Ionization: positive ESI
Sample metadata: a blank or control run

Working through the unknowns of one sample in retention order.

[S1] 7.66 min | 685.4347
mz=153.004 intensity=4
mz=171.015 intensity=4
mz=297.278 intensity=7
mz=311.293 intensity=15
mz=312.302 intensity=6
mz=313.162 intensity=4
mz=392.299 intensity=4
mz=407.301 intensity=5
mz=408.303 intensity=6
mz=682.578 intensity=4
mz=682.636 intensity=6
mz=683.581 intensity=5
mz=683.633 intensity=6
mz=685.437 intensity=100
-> Composition C42H63NaO4P+; not identified further. This ion alone may not settle the call.

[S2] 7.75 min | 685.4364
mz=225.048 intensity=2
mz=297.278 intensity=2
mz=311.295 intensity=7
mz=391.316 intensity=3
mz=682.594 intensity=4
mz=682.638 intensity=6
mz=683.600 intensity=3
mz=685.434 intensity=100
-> Composition C42H63NaO4P+; not identified further. This ion alone may not settle the call.

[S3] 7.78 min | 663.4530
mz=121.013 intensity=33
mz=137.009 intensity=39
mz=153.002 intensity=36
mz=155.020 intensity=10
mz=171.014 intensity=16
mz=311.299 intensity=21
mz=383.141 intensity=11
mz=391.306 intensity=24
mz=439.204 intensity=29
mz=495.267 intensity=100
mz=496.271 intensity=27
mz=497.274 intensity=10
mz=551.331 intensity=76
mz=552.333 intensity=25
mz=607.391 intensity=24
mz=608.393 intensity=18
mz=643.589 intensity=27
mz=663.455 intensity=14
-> [M+H]+ of C42H63O4P; probably Tris(2,4-di-tert-butylphenyl)phosphate, CC(C)(C)c1ccc(OP(=O)(Oc2ccc(C(C)(C)C)cc2C(C)(C)C)Oc2ccc(C(C)(C)C)cc2C(C)(C)C)c(C(C)(C)C)c1 or a near isomer.

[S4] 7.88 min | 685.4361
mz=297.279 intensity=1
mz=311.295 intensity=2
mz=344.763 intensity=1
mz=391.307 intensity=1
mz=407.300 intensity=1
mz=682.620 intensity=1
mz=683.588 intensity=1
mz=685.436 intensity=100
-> Ion formula probably C42H63NaO4P+. This ion alone may not settle the call.

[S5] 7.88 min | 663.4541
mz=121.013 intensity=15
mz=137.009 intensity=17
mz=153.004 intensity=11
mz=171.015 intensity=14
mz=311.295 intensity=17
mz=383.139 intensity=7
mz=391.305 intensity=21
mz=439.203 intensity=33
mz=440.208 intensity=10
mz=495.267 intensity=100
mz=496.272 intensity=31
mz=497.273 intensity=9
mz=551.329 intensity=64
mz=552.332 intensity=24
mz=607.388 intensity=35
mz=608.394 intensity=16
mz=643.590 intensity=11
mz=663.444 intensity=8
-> [M+H]+ of C42H63O4P, probably Tris(2,4-di-tert-butylphenyl)phosphate, CC(C)(C)c1ccc(OP(=O)(Oc2ccc(C(C)(C)C)cc2C(C)(C)C)Oc2ccc(C(C)(C)C)cc2C(C)(C)C)c(C(C)(C)C)c1.

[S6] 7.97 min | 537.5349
mz=281.296 intensity=22 ion=C18H37N2+
mz=282.280 intensity=100 ion=C18H36NO+
mz=283.283 intensity=20
mz=299.306 intensity=18 ion=C18H39N2O+
mz=300.311 intensity=5
mz=495.300 intensity=5
mz=537.535 intensity=3 ion=precursor
-> Tentatively N-[2-(hexadecanoylamino)ethyl]hexadecanamide, CCCCCCCCCCCCCCCC(=O)NCCNC(=O)CCCCCCCCCCCCCCC or a related isomer (C34H68N2O2, [M+H]+). Class: Fatty Acyls.
Possible structures for C34H68N2O2 [M+H]+ (probability): N-[2-(hexadecanoylamino)ethyl]hexadecanamide, CCCCCCCCCCCCCCCC(=O)NCCNC(=O)CCCCCCCCCCCCCCC (68%) | something else (32%)

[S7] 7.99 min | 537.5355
mz=281.296 intensity=17 ion=C18H37N2+
mz=282.280 intensity=100 ion=C18H36NO+
mz=283.283 intensity=21
mz=284.288 intensity=5
mz=299.305 intensity=23 ion=C18H39N2O+
mz=300.310 intensity=3
mz=537.533 intensity=4 ion=precursor
-> Tentatively N-[2-(hexadecanoylamino)ethyl]hexadecanamide, CCCCCCCCCCCCCCCC(=O)NCCNC(=O)CCCCCCCCCCCCCCC or a related isomer (C34H68N2O2, [M+H]+). Class: Fatty Acyls.
Possible structures for C34H68N2O2 [M+H]+ (probability): N-[2-(hexadecanoylamino)ethyl]hexadecanamide, CCCCCCCCCCCCCCCC(=O)NCCNC(=O)CCCCCCCCCCCCCCC (68%) | something else (32%)

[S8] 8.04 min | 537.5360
mz=281.296 intensity=16 ion=C18H37N2+
mz=282.280 intensity=100 ion=C18H36NO+
mz=283.283 intensity=19
mz=299.306 intensity=19 ion=C18H39N2O+
mz=300.307 intensity=5
-> Tentatively N-[2-(hexadecanoylamino)ethyl]hexadecanamide, CCCCCCCCCCCCCCCC(=O)NCCNC(=O)CCCCCCCCCCCCCCC or a related isomer (C34H68N2O2, [M+H]+). Class: Fatty Acyls.
Possible structures for C34H68N2O2 [M+H]+ (probability): N-[2-(hexadecanoylamino)ethyl]hexadecanamide, CCCCCCCCCCCCCCCC(=O)NCCNC(=O)CCCCCCCCCCCCCCC (68%) | something else (32%)
